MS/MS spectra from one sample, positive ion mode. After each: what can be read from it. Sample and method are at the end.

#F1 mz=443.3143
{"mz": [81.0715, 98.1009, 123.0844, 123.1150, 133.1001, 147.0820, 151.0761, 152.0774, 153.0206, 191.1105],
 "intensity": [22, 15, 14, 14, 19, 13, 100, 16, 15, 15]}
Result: Best ion formula, uncertain: C28H43O4+. Much of the strong signal is not assigned to this ion. Retention time: 11.1 min.

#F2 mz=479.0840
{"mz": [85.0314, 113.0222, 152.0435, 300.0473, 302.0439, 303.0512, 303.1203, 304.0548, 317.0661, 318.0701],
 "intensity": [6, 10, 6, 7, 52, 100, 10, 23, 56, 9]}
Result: Mass differences fit C6H8O6 to 303.0512. Small ions: 113.0222 C5H5O3+. No confident formula. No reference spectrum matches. Retention time: 8.4 min.

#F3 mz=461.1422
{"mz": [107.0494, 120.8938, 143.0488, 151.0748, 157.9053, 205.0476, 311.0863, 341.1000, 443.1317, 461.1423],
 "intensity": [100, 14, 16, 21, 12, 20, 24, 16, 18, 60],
 "label": ["C7H7O+", "", "C10H7O+", "C9H11O2+", "", "", "", "C19H17O6+ (loss of C4H8O4)", "C23H23O9+ (loss of H2O)", "C23H25O10+ (precursor)"]}
Result: Best ion formula, uncertain: C23H25O10+. Retention time: 7.3 min.

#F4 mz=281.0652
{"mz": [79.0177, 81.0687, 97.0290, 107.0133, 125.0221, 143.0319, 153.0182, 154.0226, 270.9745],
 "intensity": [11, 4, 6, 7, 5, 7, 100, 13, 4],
 "label": ["C5H3O+", "C6H9+ (loss of C7H4O7)", "C5H5O2+ (loss of C8H8O5)", "", "C6H5O3+ (loss of C7H8O4)", "", "C7H5O4+ (loss of C6H8O3)", "", ""]}
Result: Likely formula C13H12O7 ([M+H]+, ion C13H13O7+). Likely class: Benzene and substituted derivatives. Retention time: 9.1 min.

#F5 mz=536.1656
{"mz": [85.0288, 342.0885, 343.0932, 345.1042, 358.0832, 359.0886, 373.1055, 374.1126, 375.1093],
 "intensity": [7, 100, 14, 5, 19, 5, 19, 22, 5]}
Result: Mass differences fit C6H10O5 to 374.1126. Small ions: 85.0288 C4H5O2+. No confident formula. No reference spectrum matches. Retention time: 15.2 min.

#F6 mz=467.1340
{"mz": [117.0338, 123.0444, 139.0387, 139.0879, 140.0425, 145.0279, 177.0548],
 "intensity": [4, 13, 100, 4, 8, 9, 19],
 "label": ["C8H5O+", "C7H7O2+ (*c1ccc(O)c(OC)c1)", "C7H7O3+", "", "", "C9H5O2+", "C10H9O3+ feruloyl acylium"]}
Result: Likely COc1cc(C=CC(=O)OC2Cc3c(O)cc(O)cc3OC2c2ccc(O)c(O)c2)ccc1O (C25H22O9, [M+H]+). Retention time: 9.7 min.
Chance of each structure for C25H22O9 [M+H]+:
73% COc1cc(C=CC(=O)OC2Cc3c(O)cc(O)cc3OC2c2ccc(O)c(O)c2)ccc1O
27% none of these

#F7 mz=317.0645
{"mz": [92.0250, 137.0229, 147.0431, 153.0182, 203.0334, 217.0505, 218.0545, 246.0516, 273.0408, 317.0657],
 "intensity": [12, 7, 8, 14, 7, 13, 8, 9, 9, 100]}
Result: Ion formula C16H13O7+; adduct and structure open. Retention time: 8.7 min.

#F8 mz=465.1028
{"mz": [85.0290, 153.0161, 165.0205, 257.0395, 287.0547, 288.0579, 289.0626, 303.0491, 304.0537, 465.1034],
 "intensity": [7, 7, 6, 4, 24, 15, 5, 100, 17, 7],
 "label": ["C4H5O2+", "", "", "", "C15H11O6+ (loss of C6H10O6)", "", "", "C15H11O7+ (loss of C6H10O5)", "", "C21H21O12+ (precursor)"]}
Result: Ion formula C21H21O12+; adduct and structure open. This scan alone may not settle the call. Retention time: 8.0 min.

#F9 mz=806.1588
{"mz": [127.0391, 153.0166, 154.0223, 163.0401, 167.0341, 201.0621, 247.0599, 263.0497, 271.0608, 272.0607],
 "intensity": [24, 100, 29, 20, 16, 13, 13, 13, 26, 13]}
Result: Small ions: 127.0391 C6H7O3+. No confident formula. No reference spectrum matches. Retention time: 6.8 min.

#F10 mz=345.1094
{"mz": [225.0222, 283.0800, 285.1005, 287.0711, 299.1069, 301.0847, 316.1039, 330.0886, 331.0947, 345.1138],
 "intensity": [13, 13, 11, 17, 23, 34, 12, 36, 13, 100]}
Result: Ion formula C22H17O4+; adduct and structure open. This scan alone may not settle the call. Retention time: 14.3 min.

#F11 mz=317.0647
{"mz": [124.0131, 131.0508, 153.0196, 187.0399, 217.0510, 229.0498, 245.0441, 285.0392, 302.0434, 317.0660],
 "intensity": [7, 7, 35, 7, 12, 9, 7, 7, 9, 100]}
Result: Ion formula C16H13O7+; adduct and structure open. Retention time: 7.9 min.

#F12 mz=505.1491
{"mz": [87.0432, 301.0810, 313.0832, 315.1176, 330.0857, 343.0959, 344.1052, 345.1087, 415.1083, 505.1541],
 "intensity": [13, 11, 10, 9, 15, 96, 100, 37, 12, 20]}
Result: Mass differences fit C6H10O5 to 343.0959. Small ions: 87.0432 C4H7O2+. No confident formula. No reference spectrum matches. Retention time: 12.3 min.

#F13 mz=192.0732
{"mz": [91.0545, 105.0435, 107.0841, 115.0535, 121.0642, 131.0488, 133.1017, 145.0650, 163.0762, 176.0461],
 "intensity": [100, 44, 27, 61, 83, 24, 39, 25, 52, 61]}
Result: Best ion formula, uncertain: C11H11O3+. What was isolated is the M+1 isotope of that ion. Retention time: 7.5 min.

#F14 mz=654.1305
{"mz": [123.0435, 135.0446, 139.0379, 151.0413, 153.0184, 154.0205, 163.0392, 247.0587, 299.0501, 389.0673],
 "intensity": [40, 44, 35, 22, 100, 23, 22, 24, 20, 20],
 "label": ["C7H7O2+", "C8H7O2+", "C7H7O3+", "", "C7H5O4+", "", "C9H7O3+", "C13H11O5+", "", ""]}
Result: Best ion formula, uncertain: C27H28NO18+. This scan alone may not settle the call. Retention time: 6.8 min.

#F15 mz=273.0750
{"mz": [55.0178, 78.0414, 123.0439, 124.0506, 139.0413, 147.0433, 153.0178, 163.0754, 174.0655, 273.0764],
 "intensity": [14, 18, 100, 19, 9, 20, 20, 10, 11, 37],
 "label": ["C3H3O+", "", "C7H7O2+ (loss of C8H6O3)", "", "", "C9H7O2+ (loss of C6H6O3)", "C7H5O4+ (loss of C8H8O)", "", "", "C15H13O5+ (precursor)"]}
Result: Best ion formula, uncertain: C15H13O5+. Retention time: 6.9 min.

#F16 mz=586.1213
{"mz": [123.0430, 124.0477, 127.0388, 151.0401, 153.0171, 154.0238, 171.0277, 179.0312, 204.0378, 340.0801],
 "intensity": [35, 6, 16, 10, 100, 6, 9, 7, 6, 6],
 "label": ["C7H7O2+", "", "C6H7O3+", "", "C7H5O4+", "", "C7H7O5+", "", "", ""]}
Result: Best ion formula, uncertain: C24H28NO14S+. This scan alone may not settle the call. Retention time: 7.7 min.

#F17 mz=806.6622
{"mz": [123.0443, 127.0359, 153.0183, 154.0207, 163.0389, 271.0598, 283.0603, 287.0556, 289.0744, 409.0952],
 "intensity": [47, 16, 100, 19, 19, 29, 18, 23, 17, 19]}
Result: Small ions: 123.0443 C7H7O2+. No confident formula. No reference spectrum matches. Retention time: 6.8 min.

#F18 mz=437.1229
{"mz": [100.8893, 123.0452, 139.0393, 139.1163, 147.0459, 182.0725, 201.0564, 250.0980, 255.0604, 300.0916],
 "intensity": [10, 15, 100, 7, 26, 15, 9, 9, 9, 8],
 "label": ["", "", "C7H7O3+", "", "", "C13H10O+•", "", "", "", ""]}
Result: Likely formula C24H20O8 ([M+H]+, ion C24H21O8+). This scan alone may not settle the call. Retention time: 9.5 min.

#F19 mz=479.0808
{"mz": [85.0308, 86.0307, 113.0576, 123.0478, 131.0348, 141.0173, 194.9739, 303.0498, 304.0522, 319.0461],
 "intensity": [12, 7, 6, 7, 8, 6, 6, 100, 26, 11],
 "label": ["", "", "", "", "", "C6H5O4+", "", "C15H11O7+ (loss of C6H8O6)", "", "C15H11O8+ (loss of C6H8O5)"]}
Result: [M+H]+ of C21H18O13; a weak lead is Quercetin-3-O-glucuronide, O=C(O)C1OC(Oc2c(-c3ccc(O)c(O)c3)oc3cc(O)cc(O)c3c2=O)C(O)C(O)C1O or something close to it. Likely class: Flavonoids. This scan alone may not settle the call. Retention time: 7.0 min.
Chance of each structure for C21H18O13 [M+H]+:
57% Quercetin-3-O-glucuronide, O=C(O)C1OC(Oc2c(-c3ccc(O)c(O)c3)oc3cc(O)cc(O)c3c2=O)C(O)C(O)C1O
43% none of these

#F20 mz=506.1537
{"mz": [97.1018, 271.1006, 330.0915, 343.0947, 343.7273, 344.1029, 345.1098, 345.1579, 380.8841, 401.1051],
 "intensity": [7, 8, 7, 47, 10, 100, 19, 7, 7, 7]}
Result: Mass differences fit C6H10O5 to 344.1029. Small ions: 97.1018 C7H13+. No confident formula. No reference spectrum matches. Retention time: 12.3 min.

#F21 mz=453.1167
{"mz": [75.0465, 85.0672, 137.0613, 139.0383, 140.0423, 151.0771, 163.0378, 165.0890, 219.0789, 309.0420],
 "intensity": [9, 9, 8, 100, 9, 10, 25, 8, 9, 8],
 "label": ["", "", "", "C7H7O3+", "", "", "C9H7O3+", "", "C16H11O+", ""]}
Result: Best ion formula, uncertain: C24H21O9+. This scan alone may not settle the call. Retention time: 8.7 min.
Chance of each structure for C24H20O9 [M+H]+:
17% CC(=O)Oc1ccccc1C(=O)OC1Cc2c(O)cc(O)cc2OC1c1ccc(O)c(O)c1
10% Epigallocatechin 3-O-p-coumarate, O=C(C=Cc1ccc(O)cc1)OC1Cc2c(O)cc(O)cc2OC1c1cc(O)c(O)c(O)c1
3% O=C(C=Cc1ccccc1O)OC1Cc2c(O)cc(O)cc2OC1c1cc(O)c(O)c(O)c1
3% Cc1c(O)cc(C=CC(=O)O)c2cc(C3Oc4cc(O)cc(O)c4CC3O)cc(=O)c(O)c12
67% none of these

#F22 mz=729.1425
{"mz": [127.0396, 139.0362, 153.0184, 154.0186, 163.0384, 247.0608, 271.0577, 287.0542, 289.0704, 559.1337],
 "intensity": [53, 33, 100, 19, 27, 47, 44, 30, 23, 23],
 "label": ["C6H7O3+", "", "C7H5O4+", "", "C9H7O3+", "C13H11O5+", "", "C15H11O6+", "C15H13O6+", ""]}
Result: Likely formula C37H28O16 ([M+H]+, ion C37H29O16+). Retention time: 8.3 min.

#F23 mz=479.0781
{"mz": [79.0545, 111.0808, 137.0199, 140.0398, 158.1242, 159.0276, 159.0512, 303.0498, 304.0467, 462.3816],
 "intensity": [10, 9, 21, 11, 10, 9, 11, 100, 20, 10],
 "label": ["C6H7+", "C7H11O+", "", "", "", "C6H7O5+", "", "C15H11O7+ (loss of C6H8O6)", "", ""]}
Result: [M+H]+ of C21H18O13; a weak lead is Quercetin-3-O-glucuronide, O=C(O)C1OC(Oc2c(-c3ccc(O)c(O)c3)oc3cc(O)cc(O)c3c2=O)C(O)C(O)C1O or something close to it. Likely class: Flavonoids. Retention time: 9.4 min.
Chance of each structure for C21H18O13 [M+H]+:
39% Quercetin-3-O-glucuronide, O=C(O)C1OC(Oc2c(-c3ccc(O)c(O)c3)oc3cc(O)cc(O)c3c2=O)C(O)C(O)C1O
61% none of these

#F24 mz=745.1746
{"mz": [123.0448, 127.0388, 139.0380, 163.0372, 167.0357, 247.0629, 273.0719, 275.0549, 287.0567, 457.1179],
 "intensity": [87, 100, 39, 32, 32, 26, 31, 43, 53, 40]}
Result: Likely formula C38H32O16 ([M+H]+, ion C38H33O16+). Retention time: 6.9 min.

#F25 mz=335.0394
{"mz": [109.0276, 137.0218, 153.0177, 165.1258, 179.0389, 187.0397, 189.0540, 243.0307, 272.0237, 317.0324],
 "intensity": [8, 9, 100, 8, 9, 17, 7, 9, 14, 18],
 "label": ["C6H5O2+", "", "C7H5O4+ (loss of C8H6O5)", "", "", "C11H7O3+ (loss of C4H4O6)", "C11H9O3+ (loss of C4H2O6)", "", "", ""]}
Result: Best ion formula, uncertain: C15H11O9+. Retention time: 7.2 min.

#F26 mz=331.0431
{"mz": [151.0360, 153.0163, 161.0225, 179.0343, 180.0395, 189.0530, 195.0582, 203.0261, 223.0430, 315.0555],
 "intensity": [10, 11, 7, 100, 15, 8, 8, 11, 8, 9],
 "label": ["", "", "C9H5O3+ (loss of C7H6O5)", "C9H7O4+ (loss of C7H4O4)", "", "", "", "", "", ""]}
Result: Best ion formula, uncertain: C16H11O8+. This scan alone may not settle the call. Retention time: 8.1 min.

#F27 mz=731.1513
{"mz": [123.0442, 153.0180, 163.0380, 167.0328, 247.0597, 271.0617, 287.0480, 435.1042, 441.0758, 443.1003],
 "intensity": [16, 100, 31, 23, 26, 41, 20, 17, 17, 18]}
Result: Small ions: 123.0442 C7H7O2+. No confident formula. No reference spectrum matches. Retention time: 8.3 min.

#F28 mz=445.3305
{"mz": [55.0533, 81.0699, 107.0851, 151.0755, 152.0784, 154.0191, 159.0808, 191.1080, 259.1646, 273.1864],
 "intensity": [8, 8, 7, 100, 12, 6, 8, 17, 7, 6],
 "label": ["C4H7+", "C6H9+", "C8H11+", "C9H11O2+", "", "", "C11H11O+", "", "", ""]}
Result: Best ion formula, uncertain: C28H45O4+. Likely class: Prenol lipids. Retention time: 11.4 min.

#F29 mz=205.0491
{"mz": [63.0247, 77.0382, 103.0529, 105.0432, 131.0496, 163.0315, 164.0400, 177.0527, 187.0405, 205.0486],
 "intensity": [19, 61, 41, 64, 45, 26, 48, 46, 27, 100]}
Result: Best ion formula, uncertain: C11H9O4+. Retention time: 6.9 min.

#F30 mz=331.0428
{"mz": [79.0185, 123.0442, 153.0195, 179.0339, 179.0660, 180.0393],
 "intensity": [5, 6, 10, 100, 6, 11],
 "label": ["C5H3O+", "", "", "C9H7O4+ (loss of C7H4O4)", "", ""]}
Result: Best ion formula, uncertain: C16H11O8+. This scan alone may not settle the call. Retention time: 6.7 min.

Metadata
Sample origin: Nepenthes x ventrata
Acquired on: Bruker Daltonics maXis series
This injection: treatment: untreated (no prey); method: concentrated injection, positive mode; material: leaf blade; time: 72 h; extract: polar (methanol buffer)
Title: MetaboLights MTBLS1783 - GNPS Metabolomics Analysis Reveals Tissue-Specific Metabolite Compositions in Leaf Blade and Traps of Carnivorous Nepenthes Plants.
